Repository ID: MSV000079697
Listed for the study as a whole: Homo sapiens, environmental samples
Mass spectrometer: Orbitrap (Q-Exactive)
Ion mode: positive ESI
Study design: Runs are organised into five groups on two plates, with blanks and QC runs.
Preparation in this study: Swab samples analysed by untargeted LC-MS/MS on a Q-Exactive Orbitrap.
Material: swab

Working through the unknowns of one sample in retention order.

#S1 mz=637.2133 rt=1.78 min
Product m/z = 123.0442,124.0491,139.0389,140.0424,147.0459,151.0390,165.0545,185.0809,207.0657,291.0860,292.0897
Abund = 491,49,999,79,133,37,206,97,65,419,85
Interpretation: By mass alone: 139.0389 C7H7O3+, 123.0442 C7H7O2+.

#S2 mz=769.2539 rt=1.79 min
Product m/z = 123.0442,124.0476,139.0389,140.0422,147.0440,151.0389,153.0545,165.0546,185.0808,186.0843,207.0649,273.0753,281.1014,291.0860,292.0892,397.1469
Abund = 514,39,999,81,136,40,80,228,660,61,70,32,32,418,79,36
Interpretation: Best ion formula, uncertain: C35H45O19+.
Fragment ions: 123.0442 C7H7O2+ | 139.0389 C7H7O3+ | 147.0440 C9H7O2+ | 153.0545 C8H9O3+ | 165.0546 C9H9O3+ | 185.0808 C9H13O4+ | 207.0649 C11H11O4+ | 291.0860 C15H15O6+

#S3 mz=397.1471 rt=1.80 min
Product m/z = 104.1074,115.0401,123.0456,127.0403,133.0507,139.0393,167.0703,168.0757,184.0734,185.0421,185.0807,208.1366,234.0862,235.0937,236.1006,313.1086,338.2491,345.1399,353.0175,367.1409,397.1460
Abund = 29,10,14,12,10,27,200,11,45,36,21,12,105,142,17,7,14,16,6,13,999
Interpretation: C17H26NaO9+; most likely C17H26O9 as [M+Na]+. No structure assigned.
Chance of each structure for C17H26O9 [M+Na]+: Dihydrosyringin, COc1cc(CCCO)cc(OC)c1OC1OC(CO)C(O)C(O)C1O: 0.25 | none of these: 0.75
Fragment ions: 115.0401 C5H7O3+ | 133.0507 C5H9O4+ | 139.0393 C7H7O3+ | 167.0703 C9H11O3+ | 184.0734 C9H12O4+• | 185.0421 C6H10NaO5+ | 185.0807 C9H13O4+ | 234.0862 C11H15NaO4+• | 235.0937 C11H16NaO4+ | 397.1460 precursor

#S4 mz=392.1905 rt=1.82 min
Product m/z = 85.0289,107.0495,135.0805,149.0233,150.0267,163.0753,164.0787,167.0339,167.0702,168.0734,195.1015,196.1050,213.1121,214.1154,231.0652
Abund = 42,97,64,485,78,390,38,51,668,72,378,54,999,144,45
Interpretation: Tentatively Dihydrosyringin, COc1cc(CCCO)cc(OC)c1OC1OC(CO)C(O)C(O)C1O or a related isomer (C17H26O9, [M+NH4]+). Likely class: Organooxygen compounds.
Chance of each structure for C17H26O9 [M+NH4]+: Dihydrosyringin, COc1cc(CCCO)cc(OC)c1OC1OC(CO)C(O)C(O)C1O: 0.62 | none of these: 0.38
Fragment ions: 85.0289 C4H5O2+ | 107.0495 C7H7O+ | 149.0233 C8H5O3+ | 163.0753 C10H11O2+ | 167.0339 C8H7O4+ | 167.0702 C9H11O3+ | 195.1015 C11H15O3+ | 213.1121 C11H17O4+

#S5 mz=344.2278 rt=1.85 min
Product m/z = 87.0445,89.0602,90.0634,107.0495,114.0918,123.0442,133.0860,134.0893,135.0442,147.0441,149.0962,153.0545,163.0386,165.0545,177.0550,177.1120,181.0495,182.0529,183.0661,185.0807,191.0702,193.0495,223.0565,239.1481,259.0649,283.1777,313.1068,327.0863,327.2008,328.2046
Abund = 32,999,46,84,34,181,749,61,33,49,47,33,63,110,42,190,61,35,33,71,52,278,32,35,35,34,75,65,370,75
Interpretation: Likely heptaethylene glycol, OCCOCCOCCOCCOCCOCCOCCO (C14H30O8, [M+NH4]+).
Chance of each structure for C14H30O8 [M+NH4]+: heptaethylene glycol, OCCOCCOCCOCCOCCOCCOCCO: 0.80 | none of these: 0.20
Fragment ions: 89.0602 C4H9O2+ | 107.0495 C7H7O+ | 123.0442 C7H7O2+ | 133.0860 C6H13O3+ | 147.0441 C9H7O2+ | 149.0962 C10H13O+ | 165.0545 C9H9O3+ | 177.1120 C8H17O4+ | 185.0807 C9H13O4+ | 327.2008 C14H31O8+ (loss of NH3)

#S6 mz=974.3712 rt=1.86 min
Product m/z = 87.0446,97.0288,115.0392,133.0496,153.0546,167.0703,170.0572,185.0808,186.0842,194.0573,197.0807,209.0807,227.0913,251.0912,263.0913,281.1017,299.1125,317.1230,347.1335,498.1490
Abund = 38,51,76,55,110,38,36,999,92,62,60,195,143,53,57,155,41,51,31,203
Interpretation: Best ion formula, uncertain: C40H64NO26+.
Fragment ions: 97.0288 C5H5O2+ | 115.0392 C5H7O3+ | 133.0496 C5H9O4+ | 153.0546 C8H9O3+ | 185.0808 C9H13O4+ | 197.0807 C10H13O4+ | 209.0807 C11H13O4+ | 227.0913 C11H15O5+ | 251.0912 C13H15O5+ | 263.0913 C14H15O5+ | 281.1017 C14H17O6+ | 299.1125 C14H19O7+ | 317.1230 C14H21O8+ | 498.1490 C36H20NO2+

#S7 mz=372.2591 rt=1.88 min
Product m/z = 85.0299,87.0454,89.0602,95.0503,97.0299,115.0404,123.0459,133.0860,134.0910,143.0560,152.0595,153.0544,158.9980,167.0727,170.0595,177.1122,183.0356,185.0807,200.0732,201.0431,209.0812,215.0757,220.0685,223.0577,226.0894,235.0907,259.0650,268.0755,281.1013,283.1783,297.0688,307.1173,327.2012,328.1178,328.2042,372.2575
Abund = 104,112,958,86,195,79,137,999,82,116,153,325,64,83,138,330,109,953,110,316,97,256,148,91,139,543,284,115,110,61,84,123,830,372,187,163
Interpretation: C16H38NO8+; most likely C16H34O8 as [M+NH4]+. No structure assigned.
Chance of each structure for C16H34O8 [M+NH4]+: CCOCCOCCOCCOCCOCCOCCOCCO: 0.38 | none of these: 0.62
Fragment ions: 89.0602 C4H9O2+ | 95.0503 C6H7O+ | 133.0860 C6H13O3+ | 153.0544 C8H9O3+ | 177.1122 C8H17O4+ | 185.0807 C9H13O4+ | 215.0757 C6H15O8+ | 327.2012 C14H31O8+ (loss of C2H7N) | 372.2575 precursor

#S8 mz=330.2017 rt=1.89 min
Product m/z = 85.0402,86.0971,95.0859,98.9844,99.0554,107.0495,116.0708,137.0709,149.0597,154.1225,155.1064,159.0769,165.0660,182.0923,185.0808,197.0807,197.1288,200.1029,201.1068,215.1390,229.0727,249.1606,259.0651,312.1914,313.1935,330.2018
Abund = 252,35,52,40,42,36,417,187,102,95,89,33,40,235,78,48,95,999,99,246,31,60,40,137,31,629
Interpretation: Best ion formula, uncertain: C15H28N3O5+. This scan alone may not settle the call.
Fragment ions: 85.0402 C3H5N2O+ | 95.0859 C7H11+ | 99.0554 C4H7N2O+ | 116.0708 C5H10NO2+ | 137.0709 C7H9N2O+ | 149.0597 C9H9O2+ | 154.1225 C9H16NO+ | 155.1064 C9H15O2+ | 165.0660 C8H9N2O2+ | 182.0923 C8H12N3O2+ | 185.0808 C9H13O4+ | 197.0807 C10H13O4+ | 197.1288 C10H17N2O2+ | 200.1029 C8H14N3O3+ | 215.1390 C10H19N2O3+ | 249.1606 C14H21N2O2+ (loss of CH7NO3) | 312.1914 C15H26N3O4+ (loss of H2O) | 330.2018 precursor

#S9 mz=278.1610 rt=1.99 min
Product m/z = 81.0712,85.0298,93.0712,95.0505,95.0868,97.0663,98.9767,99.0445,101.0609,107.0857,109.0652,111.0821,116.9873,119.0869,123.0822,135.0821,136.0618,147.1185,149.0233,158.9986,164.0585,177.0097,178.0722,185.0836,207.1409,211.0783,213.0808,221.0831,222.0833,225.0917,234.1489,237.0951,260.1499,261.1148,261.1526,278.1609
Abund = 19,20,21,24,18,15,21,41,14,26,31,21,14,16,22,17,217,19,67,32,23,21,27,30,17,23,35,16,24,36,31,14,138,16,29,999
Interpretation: Mass differences fit H2O to 260.1499. By mass alone: 136.0618 C5H6N5+, 107.0857 C8H11+, 99.0445 C5H7O2+. Possible markers: 136.0618 (protonated adenine).

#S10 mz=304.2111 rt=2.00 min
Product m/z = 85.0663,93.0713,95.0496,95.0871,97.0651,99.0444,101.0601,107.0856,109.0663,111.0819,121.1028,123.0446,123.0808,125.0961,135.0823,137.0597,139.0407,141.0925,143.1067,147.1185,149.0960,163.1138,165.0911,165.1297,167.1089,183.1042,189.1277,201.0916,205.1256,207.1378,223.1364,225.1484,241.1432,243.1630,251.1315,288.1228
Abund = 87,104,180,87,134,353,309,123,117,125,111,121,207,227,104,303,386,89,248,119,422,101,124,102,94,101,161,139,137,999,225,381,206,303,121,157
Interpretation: C15H30NO5+; most likely C15H26O5 as [M+NH4]+. No structure assigned. This scan alone may not settle the call.
Fragment ions: 95.0496 C6H7O+ | 97.0651 C6H9O+ | 99.0444 C5H7O2+ | 101.0601 C5H9O2+ | 107.0856 C8H11+ | 123.0446 C7H7O2+ | 137.0597 C8H9O2+ | 143.1067 C8H15O2+ | 149.0960 C10H13O+ | 165.0911 C10H13O2+ | 189.1277 C13H17O+ | 207.1378 C13H19O2+ (loss of C2H11NO3) | 225.1484 C13H21O3+ (loss of C2H9NO2) | 241.1432 C13H21O4+ (loss of C2H9NO)

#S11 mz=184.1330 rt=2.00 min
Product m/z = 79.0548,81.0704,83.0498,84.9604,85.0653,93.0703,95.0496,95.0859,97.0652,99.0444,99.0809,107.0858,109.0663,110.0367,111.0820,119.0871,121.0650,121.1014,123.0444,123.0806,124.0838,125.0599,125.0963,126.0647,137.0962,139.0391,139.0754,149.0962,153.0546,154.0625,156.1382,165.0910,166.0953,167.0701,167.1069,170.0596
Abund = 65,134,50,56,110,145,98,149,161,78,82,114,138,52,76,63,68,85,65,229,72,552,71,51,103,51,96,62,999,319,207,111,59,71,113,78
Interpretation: Composition C10H18NO2+; not identified further.
Fragment ions: 79.0548 C6H7+ | 81.0704 C6H9+ | 83.0498 C5H7O+ | 85.0653 C5H9O+ (loss of C5H9NO) | 93.0703 C7H9+ (loss of C3H9NO2) | 95.0496 C6H7O+ (loss of C4H11NO) | 95.0859 C7H11+ (loss of C3H7NO2) | 97.0652 C6H9O+ (loss of C4H9NO) | 99.0444 C5H7O2+ (loss of C5H11N) | 99.0809 C6H11O+ (loss of C4H7NO) | 107.0858 C8H11+ (loss of C2H7NO2) | 121.0650 C8H9O+ (loss of C2H9NO) | 125.0599 C7H9O2+ (loss of C3H9N) | 137.0962 C9H13O+ (loss of CH5NO) | 139.0754 C8H11O2+ (loss of C2H7N) | 149.0962 C10H13O+ (loss of H2O + NH3) | 156.1382 C9H18NO+ (loss of CO) | 167.1069 C10H15O2+ (loss of NH3)

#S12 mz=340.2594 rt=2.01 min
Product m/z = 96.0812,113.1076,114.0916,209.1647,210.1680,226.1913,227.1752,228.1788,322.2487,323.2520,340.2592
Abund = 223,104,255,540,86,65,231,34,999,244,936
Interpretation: Likely O=C1CCCCCNC(=O)CCCCCNC(=O)CCCCCN1 (C18H33N3O3, [M+H]+). Likely class: Lactams.
Chance of each structure for C18H33N3O3 [M+H]+: O=C1CCCCCNC(=O)CCCCCNC(=O)CCCCCN1: 0.74 | none of these: 0.26
Fragment ions: 96.0812 C6H10N+ | 113.1076 C6H13N2+ | 114.0916 C6H12NO+ | 209.1647 C12H21N2O+ | 226.1913 C12H24N3O+ | 227.1752 C12H23N2O2+ | 322.2487 C18H32N3O2+ (loss of H2O) | 340.2592 precursor

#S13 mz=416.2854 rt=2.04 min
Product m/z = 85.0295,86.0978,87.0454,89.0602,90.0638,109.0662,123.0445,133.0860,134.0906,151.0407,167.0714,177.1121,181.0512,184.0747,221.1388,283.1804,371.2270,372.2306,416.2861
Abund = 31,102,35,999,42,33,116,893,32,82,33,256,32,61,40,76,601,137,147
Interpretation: C18H42NO9+; most likely C18H38O9 as [M+NH4]+. No structure assigned. Likely class: Organooxygen compounds.
Chance of each structure for C18H38O9 [M+NH4]+: 3,6,9,12,15,18,21,24-octaoxahexacosan-1-ol, CCOCCOCCOCCOCCOCCOCCOCCOCCO: 0.41 | none of these: 0.59
Fragment ions: 89.0602 C4H9O2+ | 123.0445 C7H7O2+ | 133.0860 C6H13O3+ | 177.1121 C8H17O4+ | 221.1388 C10H21O5+ | 371.2270 C16H35O9+ (loss of C2H7N) | 416.2861 precursor

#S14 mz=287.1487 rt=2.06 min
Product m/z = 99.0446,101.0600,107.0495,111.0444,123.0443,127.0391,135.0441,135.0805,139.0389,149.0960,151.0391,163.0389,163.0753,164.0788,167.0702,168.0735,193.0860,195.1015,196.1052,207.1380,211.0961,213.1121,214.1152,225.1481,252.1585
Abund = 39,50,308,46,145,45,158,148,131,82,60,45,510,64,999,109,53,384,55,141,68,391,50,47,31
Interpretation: C14H23O6+; most likely C14H22O6 as [M+H]+. No structure assigned.
Chance of each structure for C14H22O6 [M+H]+: COc1cc(CCCO)cc(OC)c1OC(CO)CO: 0.14 | none of these: 0.86
Fragment ions: 101.0600 C5H9O2+ | 107.0495 C7H7O+ | 111.0444 C6H7O2+ | 123.0443 C7H7O2+ | 127.0391 C6H7O3+ | 135.0441 C8H7O2+ | 139.0389 C7H7O3+ | 149.0960 C10H13O+ | 151.0391 C8H7O3+ | 167.0702 C9H11O3+ | 193.0860 C11H13O3+ (loss of C3H10O3) | 195.1015 C11H15O3+ (loss of C3H8O3) | 207.1380 C13H19O2+ (loss of CH4O4) | 211.0961 C11H15O4+ (loss of C3H8O2) | 213.1121 C11H17O4+ (loss of C3H6O2) | 225.1481 C13H21O3+ (loss of CH2O3)

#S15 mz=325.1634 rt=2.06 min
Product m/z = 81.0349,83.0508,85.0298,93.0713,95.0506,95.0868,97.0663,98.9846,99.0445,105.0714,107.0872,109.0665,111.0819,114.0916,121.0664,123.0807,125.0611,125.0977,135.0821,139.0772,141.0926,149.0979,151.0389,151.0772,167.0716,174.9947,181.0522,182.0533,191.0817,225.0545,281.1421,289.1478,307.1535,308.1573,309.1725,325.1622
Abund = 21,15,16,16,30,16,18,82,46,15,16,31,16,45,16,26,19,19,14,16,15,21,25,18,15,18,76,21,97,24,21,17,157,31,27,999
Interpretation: Best ion formula, uncertain: C15H26NaO6+.

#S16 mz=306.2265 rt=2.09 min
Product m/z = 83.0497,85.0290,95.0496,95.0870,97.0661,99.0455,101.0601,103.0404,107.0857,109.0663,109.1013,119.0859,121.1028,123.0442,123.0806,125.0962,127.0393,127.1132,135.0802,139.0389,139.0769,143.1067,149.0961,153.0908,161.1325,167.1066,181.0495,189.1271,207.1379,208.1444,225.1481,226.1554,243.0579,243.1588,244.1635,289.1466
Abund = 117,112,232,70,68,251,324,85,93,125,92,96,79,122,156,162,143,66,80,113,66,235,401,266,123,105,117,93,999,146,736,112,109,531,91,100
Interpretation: C15H32NO5+; most likely C15H28O5 as [M+NH4]+. No structure assigned.
Fragment ions: 83.0497 C5H7O+ | 85.0290 C4H5O2+ | 95.0496 C6H7O+ | 101.0601 C5H9O2+ | 107.0857 C8H11+ | 109.1013 C8H13+ | 119.0859 C9H11+ | 123.0442 C7H7O2+ | 127.0393 C6H7O3+ | 139.0389 C7H7O3+ | 143.1067 C8H15O2+ | 149.0961 C10H13O+ | 153.0908 C9H13O2+ | 161.1325 C12H17+ | 167.1066 C10H15O2+ | 189.1271 C13H17O+ | 207.1379 C13H19O2+ (loss of C2H13NO3) | 225.1481 C13H21O3+ (loss of C2H11NO2) | 243.1588 C13H23O4+ (loss of C2H9NO)
